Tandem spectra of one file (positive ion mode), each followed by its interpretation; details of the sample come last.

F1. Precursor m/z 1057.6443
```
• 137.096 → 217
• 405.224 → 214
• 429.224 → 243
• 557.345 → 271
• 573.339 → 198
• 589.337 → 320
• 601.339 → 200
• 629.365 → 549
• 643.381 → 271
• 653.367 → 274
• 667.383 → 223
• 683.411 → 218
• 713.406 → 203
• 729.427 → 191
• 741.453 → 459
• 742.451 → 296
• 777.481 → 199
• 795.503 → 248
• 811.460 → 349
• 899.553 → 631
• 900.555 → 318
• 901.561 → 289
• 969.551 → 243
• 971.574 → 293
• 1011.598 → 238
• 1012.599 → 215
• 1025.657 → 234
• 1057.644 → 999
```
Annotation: Neutral losses: C2H6O to 1011.598. Small ions: 137.096 C9H13O+. Formula: undetermined. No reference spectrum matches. Retention time: 469 s.

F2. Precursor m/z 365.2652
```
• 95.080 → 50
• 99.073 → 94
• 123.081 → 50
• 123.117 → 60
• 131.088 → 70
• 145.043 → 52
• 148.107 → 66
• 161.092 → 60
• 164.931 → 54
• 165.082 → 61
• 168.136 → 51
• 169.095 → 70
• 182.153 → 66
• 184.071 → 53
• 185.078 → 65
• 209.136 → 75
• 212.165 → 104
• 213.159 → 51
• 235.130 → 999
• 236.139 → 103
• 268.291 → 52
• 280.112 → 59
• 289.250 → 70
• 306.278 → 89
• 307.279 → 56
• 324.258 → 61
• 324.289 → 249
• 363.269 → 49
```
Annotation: Small ions: 148.107 C5H14N3O2+, 123.117 C9H15+. Formula: undetermined. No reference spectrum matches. Retention time: 418 s.

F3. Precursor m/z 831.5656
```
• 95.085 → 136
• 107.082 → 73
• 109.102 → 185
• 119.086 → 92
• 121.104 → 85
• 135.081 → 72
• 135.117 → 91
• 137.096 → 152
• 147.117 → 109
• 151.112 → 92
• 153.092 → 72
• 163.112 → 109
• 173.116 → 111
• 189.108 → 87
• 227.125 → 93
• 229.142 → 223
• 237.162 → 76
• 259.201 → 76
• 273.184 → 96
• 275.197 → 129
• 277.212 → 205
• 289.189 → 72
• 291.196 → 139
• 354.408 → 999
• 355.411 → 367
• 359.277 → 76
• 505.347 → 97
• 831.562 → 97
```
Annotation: Small ions: 163.112 C11H15O+, 147.117 C11H15+, 137.096 C9H13O+, 135.117 C10H15+, 135.081 C9H11O+, 119.086 C9H11+, 95.085 C7H11+. Formula: undetermined. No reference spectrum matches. Retention time: 530 s.

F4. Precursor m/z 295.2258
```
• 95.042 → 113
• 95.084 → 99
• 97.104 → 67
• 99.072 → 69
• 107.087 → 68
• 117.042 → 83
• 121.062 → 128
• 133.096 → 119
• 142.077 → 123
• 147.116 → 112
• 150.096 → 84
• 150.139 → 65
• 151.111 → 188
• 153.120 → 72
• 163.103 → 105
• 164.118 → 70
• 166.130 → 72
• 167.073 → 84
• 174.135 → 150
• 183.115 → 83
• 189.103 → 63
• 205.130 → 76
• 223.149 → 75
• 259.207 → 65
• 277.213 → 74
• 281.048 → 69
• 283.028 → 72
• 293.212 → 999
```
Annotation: The ion is C18H31O3+. Retention time: 339 s.

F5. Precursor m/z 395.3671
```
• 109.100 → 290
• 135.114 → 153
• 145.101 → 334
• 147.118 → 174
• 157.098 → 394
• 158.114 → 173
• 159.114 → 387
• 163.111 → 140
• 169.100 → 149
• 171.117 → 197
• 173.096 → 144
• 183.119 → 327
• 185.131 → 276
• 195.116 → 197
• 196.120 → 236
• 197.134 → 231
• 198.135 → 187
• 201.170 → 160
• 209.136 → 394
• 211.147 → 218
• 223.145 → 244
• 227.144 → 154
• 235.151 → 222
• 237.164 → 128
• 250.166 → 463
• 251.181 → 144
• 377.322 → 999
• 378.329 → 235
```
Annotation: Small ions: 169.100 C13H13+, 145.101 C11H13+, 109.100 C8H13+. Formula: undetermined. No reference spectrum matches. Retention time: 454 s.

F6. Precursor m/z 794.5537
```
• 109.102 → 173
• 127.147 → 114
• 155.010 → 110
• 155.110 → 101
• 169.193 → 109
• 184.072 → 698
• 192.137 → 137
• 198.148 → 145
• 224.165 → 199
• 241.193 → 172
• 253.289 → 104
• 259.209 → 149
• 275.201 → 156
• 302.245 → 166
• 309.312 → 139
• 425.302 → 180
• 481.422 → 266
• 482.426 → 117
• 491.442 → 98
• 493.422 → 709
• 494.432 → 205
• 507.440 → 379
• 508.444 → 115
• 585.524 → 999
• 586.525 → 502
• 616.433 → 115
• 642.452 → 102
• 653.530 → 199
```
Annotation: Formula: undetermined. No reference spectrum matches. Retention time: 487 s.

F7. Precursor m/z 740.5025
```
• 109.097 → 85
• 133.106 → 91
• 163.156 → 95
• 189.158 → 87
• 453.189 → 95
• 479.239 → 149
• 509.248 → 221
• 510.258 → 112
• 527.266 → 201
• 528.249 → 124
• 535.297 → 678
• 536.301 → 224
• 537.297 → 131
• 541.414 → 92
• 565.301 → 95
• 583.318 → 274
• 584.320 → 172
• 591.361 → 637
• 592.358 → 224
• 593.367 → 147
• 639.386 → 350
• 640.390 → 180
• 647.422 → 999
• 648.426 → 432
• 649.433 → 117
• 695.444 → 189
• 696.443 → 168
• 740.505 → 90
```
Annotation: Neutral losses: C2H7N to 695.444. Small ions: 163.156 C6H19N4O+. Formula: undetermined. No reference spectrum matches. Retention time: 546 s.

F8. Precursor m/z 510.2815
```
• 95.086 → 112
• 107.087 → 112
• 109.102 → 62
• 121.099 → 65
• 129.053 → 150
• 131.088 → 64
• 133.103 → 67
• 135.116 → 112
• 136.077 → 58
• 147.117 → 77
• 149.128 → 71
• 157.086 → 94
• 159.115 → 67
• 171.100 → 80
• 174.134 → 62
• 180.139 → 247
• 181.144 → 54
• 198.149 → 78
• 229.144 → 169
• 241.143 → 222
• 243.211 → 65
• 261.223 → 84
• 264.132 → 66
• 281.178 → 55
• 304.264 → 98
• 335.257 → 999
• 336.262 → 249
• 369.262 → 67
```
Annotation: Small ions: 135.116 C10H15+, 95.086 C7H11+. Formula: undetermined. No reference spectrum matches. Retention time: 298 s.

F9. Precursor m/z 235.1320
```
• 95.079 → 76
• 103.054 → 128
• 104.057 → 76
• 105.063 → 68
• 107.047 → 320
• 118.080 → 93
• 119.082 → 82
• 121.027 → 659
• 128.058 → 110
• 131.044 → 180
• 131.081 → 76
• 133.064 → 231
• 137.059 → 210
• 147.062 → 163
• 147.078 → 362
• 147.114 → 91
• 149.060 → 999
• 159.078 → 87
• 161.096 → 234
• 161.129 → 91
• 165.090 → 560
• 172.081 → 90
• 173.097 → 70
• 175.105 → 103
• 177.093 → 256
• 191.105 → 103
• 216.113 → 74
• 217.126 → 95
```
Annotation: The ion is C14H19O3+. Retention time: 297 s.

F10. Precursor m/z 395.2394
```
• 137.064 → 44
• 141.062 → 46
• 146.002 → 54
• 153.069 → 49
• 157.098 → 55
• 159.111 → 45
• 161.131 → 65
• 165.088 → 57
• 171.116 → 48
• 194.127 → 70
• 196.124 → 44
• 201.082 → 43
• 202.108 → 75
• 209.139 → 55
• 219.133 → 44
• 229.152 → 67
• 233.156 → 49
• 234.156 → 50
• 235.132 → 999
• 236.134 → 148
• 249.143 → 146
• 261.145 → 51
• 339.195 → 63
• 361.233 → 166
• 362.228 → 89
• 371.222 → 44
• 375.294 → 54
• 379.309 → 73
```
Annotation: Ion formula probably C20H36NaO6+. This scan alone may not settle the call. Retention time: 376 s.

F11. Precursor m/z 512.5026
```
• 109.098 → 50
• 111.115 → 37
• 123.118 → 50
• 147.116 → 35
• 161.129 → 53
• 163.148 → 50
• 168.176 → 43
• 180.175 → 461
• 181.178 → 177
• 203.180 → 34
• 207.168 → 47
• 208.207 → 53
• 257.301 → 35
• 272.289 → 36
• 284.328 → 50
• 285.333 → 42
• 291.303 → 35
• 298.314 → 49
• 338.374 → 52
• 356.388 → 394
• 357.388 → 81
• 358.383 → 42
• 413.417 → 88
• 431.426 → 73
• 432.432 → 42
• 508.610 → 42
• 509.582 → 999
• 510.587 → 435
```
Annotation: Ion formula probably C32H66NO3+. Some main peaks are unassigned, so the spectrum may be mixed. Retention time: 562 s.

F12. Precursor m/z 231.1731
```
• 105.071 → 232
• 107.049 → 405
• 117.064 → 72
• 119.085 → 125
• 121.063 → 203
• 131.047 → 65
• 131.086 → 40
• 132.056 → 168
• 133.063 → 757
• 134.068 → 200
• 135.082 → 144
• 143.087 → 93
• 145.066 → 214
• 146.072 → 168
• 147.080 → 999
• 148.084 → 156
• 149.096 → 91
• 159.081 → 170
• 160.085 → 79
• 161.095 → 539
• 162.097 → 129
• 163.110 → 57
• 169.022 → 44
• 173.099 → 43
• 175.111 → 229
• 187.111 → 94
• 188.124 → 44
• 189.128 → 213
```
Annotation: Ion formula probably C16H23O+. Confidence 0.76. Retention time: 374 s.
Peak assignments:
189.128 C13H17O+
187.111 C13H15O+
175.111 C12H15O+
161.095 C11H13O+
159.081 C11H11O+
149.096 C10H13O+
147.080 C10H11O+
146.072 C10H10O+•
133.063 C9H9O+
132.056 C9H8O+•
119.085 C9H11+
107.049 C7H7O+

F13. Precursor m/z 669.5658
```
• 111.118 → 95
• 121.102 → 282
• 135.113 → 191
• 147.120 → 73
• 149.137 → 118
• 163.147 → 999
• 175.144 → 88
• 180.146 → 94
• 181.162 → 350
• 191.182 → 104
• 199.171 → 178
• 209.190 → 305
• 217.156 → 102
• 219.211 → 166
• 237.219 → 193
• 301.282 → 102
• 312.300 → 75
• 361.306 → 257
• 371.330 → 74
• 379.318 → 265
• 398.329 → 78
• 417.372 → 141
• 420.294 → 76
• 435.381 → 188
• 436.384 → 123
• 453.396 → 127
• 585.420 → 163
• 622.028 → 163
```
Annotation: Ion formula probably C40H77O7+. Confidence 0.80. Retention time: 550 s.
Peak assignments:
435.381 C28H51O3+
379.318 C24H43O3+
237.219 C16H29O+
219.211 C16H27+
209.190 C14H25O+
163.147 C12H19+
121.102 C9H13+

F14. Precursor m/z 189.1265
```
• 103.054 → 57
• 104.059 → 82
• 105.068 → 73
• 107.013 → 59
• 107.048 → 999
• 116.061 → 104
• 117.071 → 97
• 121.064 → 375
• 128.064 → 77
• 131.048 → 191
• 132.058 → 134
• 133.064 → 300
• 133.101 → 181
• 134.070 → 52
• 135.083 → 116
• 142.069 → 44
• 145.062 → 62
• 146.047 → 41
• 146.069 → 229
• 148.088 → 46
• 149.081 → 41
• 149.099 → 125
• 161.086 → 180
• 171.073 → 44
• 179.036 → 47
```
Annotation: Ion formula probably C13H17O+. The call may need more than this one scan. Confidence 0.62. Retention time: 315 s.
Peak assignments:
133.101 C10H13+
133.064 C9H9O+
121.064 C8H9O+
116.061 C9H8+•
107.048 C7H7O+
103.054 C8H7+

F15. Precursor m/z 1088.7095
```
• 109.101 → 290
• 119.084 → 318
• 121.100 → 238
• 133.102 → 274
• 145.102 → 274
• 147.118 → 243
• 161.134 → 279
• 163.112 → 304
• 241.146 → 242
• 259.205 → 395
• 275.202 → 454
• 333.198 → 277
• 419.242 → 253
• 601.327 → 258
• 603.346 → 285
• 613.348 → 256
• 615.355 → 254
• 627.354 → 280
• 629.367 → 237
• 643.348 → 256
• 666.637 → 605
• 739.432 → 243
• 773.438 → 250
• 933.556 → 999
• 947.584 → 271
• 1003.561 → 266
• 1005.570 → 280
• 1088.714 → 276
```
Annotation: Small ions: 163.112 C11H15O+, 121.100 C9H13+, 109.101 C8H13+. Formula: undetermined. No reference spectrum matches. Retention time: 460 s.

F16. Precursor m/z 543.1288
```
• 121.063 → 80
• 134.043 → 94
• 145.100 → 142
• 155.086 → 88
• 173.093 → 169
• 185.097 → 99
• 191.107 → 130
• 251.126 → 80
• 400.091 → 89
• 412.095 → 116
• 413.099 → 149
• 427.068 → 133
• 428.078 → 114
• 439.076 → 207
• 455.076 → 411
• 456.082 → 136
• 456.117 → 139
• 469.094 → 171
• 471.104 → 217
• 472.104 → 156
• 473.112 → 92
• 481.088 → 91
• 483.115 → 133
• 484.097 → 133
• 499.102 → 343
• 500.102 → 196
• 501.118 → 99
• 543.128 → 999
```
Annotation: Neutral losses: C2H2O to 501.118. Small ions: 145.100 C11H13+. Formula: undetermined. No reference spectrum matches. Retention time: 397 s.

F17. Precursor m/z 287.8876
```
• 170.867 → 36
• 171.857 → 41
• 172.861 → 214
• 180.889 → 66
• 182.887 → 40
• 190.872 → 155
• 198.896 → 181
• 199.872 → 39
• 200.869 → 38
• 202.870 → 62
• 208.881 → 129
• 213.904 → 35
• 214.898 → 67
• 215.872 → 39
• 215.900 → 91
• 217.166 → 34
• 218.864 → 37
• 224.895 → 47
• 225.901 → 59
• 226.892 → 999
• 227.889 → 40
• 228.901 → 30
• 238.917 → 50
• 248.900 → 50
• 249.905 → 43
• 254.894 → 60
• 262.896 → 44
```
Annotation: Reads as inorganic or metal-containing ion. Confidence 0.80. Retention time: 754 s.

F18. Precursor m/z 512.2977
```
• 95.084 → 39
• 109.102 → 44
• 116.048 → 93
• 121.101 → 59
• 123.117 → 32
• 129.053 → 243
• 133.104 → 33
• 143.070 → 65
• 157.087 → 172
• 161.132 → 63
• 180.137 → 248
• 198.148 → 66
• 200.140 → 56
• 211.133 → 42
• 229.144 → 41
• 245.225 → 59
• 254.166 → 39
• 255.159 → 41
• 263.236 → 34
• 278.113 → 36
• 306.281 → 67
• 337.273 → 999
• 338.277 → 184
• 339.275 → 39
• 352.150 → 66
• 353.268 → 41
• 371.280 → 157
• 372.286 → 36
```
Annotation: Small ions: 161.132 C12H17+, 143.070 C7H11O3+, 121.101 C9H13+. Formula: undetermined. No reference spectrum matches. Retention time: 309 s.

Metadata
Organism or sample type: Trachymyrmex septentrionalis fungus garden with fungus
MS platform: maXis
Sample: strain: JKS1884; material: fungus garden; extract: dichloromethane-methanol 2:1; method: C18 reverse phase, ESI positive, maXis Q-TOF
Title: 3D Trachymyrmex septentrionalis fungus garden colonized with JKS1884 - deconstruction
